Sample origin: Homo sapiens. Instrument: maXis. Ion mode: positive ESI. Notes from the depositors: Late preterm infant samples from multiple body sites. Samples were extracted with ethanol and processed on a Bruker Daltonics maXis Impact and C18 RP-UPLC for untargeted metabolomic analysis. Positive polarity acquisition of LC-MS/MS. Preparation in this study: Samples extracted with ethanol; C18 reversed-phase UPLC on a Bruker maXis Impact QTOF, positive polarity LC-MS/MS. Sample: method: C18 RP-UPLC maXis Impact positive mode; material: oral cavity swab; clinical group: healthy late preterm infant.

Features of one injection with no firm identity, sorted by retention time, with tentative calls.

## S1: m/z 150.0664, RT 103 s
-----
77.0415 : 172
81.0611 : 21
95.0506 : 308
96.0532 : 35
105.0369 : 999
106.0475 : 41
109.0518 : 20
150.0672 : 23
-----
C7H8N3O+; most likely C7H7N3O as [M+H]+. No structure assigned. Some main peaks are unassigned, so the spectrum may be mixed.

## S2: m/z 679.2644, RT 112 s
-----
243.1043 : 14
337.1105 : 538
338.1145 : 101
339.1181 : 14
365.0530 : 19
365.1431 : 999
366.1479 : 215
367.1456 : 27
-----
Formula candidates: C33H43O15+ 0.26.

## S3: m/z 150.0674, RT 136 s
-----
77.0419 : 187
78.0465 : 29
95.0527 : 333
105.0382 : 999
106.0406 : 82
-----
C7H8N3O+; most likely C7H7N3O as [M+H]+. No structure assigned. Some main peaks are unassigned, so the spectrum may be mixed.

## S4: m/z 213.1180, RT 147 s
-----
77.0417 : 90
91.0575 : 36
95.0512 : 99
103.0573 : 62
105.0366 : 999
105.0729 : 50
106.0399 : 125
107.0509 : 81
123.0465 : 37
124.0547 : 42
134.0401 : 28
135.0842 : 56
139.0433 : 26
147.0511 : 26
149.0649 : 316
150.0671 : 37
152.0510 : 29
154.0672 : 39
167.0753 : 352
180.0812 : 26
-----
Losses from the precursor: C2H6O to 167.0753.

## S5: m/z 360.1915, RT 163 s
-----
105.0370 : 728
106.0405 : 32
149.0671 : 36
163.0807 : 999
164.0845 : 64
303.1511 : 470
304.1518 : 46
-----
Ion formula C19H26N3O4+; adduct and structure open. A better scan would help confirm this. Some main peaks are unassigned, so the spectrum may be mixed.

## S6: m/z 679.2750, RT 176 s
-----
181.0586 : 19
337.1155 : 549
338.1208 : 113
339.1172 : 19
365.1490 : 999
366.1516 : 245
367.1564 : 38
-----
Formula candidates: C37H43O12+ 0.17.

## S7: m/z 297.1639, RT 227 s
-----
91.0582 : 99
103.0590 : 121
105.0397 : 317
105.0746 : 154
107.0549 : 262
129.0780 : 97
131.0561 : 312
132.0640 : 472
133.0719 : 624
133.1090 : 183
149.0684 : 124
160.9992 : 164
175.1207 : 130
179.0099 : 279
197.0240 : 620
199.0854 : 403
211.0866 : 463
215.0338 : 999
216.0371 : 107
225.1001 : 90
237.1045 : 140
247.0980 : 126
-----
Best ion formula, uncertain: C18H21N2O2+. A better scan would help confirm this. Some main peaks are unassigned, so the spectrum may be mixed.

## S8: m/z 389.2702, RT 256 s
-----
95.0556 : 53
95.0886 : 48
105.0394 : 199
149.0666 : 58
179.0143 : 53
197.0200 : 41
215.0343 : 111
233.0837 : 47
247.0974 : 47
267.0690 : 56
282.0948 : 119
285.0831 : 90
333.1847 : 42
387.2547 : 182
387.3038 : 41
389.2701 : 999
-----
Ion formula C24H37O4+; adduct and structure open. A better scan would help confirm this.

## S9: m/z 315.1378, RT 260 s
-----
103.0583 : 12
105.0390 : 413
106.0421 : 18
107.0554 : 13
131.0557 : 37
132.0641 : 46 (C5H10NO3+)
149.0672 : 999
150.0715 : 96
199.0853 : 44 (C12H11N2O+)
209.1264 : 12
211.0857 : 173 (C13H11N2O+)
212.0878 : 30
237.1034 : 34
253.0990 : 14
253.1343 : 101 (C16H17N2O+)
254.1375 : 20
255.1137 : 16
-----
Best ion formula, uncertain: C17H19N2O4+. A better scan would help confirm this. (p = 0.54)

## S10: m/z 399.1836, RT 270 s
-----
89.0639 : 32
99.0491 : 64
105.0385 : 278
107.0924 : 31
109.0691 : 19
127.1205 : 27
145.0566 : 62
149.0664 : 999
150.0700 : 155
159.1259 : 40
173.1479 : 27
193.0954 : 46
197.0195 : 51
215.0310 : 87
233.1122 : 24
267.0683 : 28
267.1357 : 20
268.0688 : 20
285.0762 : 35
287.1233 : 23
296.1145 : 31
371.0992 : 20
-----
Best ion formula, uncertain: C23H27O6+. A better scan would help confirm this. Some main peaks are unassigned, so the spectrum may be mixed.

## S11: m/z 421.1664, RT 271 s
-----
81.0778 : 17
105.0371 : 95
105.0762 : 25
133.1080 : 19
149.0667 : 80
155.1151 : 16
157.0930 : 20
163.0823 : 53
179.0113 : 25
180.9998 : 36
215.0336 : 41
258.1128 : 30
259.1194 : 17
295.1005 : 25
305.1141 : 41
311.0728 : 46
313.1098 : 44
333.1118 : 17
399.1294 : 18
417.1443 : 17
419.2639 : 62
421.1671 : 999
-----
Best ion formula, uncertain: C23H26NaO6+. Another ion of the same compound would help confirm this.

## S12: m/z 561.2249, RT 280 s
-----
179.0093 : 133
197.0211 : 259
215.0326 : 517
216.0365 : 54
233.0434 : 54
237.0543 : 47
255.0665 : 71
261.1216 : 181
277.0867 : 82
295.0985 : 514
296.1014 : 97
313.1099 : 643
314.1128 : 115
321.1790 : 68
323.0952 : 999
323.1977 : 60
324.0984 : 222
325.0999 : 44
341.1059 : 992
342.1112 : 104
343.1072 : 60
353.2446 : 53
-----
Formula candidates: C31H33N2O8+ 0.21; C28H37N2O8S+ 0.08.

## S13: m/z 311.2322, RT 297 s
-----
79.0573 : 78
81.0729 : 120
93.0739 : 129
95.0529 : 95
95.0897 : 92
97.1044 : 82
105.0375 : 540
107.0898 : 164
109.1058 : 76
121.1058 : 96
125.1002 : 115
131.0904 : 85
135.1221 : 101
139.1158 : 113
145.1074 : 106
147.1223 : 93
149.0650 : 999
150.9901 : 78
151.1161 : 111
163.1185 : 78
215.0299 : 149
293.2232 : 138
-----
Losses from the precursor: H2O to 293.2232.

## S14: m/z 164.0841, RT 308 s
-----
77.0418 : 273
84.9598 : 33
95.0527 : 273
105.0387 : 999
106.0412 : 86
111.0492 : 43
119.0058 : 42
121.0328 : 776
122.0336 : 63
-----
Best ion formula, uncertain: C8H10N3O+. Some main peaks are unassigned, so the spectrum may be mixed.

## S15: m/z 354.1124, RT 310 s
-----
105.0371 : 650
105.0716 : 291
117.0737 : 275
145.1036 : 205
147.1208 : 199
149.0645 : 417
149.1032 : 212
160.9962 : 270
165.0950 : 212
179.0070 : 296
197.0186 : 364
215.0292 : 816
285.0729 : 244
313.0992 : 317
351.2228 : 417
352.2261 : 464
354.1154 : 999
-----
Likely metal adduct ion. A better scan would help confirm this. (p = 0.69)

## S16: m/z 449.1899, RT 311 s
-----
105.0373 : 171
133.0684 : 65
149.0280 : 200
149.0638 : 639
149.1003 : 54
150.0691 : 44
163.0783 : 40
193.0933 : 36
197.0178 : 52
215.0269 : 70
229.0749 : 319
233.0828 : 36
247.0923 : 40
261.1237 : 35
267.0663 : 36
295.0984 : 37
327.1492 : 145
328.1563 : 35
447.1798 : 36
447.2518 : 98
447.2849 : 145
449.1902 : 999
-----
Formula candidates: C26H29N2O3S+ 0.12.

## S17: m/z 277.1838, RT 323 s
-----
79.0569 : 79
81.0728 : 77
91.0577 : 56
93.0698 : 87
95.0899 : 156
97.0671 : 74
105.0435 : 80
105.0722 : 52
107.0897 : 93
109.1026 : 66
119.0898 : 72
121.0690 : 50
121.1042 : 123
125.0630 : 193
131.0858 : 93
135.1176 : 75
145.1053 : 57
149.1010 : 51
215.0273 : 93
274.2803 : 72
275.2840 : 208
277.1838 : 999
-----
Fragments with one fitting formula: 135.1176 C10H15+, 109.1026 C8H13+.

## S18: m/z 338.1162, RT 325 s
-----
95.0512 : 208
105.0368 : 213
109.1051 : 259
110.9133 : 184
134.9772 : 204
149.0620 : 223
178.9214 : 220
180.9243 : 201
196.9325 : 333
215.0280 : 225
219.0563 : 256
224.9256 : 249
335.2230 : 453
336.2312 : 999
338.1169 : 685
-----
Best ion formula, uncertain: C16H15F2N5Na+. A better scan would help confirm this.

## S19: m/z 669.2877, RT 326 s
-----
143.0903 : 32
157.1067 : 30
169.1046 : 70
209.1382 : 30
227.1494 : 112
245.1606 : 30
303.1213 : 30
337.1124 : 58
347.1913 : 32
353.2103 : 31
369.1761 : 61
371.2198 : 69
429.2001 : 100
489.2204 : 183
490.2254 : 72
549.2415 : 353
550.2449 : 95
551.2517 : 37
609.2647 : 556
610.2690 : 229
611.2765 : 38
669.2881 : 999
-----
Losses from the precursor: C2H4O2 to 609.2647, C6H12O6 to 489.2204.

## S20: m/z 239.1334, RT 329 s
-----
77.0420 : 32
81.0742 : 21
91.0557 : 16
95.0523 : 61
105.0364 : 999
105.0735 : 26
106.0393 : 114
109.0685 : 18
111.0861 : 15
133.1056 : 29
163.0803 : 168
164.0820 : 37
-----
Formula candidates: C11H19N4S+ 0.15.

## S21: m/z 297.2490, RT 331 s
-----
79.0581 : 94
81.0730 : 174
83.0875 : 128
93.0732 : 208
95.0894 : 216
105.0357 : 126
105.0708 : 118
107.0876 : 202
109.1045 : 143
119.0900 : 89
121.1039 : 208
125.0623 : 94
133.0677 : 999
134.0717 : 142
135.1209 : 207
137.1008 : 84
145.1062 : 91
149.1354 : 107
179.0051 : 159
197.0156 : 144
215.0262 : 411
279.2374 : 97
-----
Fragments with one fitting formula: 83.0875 C6H11+.

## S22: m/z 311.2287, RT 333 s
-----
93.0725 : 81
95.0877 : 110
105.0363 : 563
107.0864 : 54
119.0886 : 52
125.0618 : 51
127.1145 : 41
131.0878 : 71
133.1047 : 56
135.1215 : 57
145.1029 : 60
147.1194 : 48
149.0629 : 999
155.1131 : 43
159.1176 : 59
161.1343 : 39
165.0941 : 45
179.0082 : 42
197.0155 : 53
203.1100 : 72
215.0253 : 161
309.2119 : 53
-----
Fragments with one fitting formula: 107.0864 C8H11+.
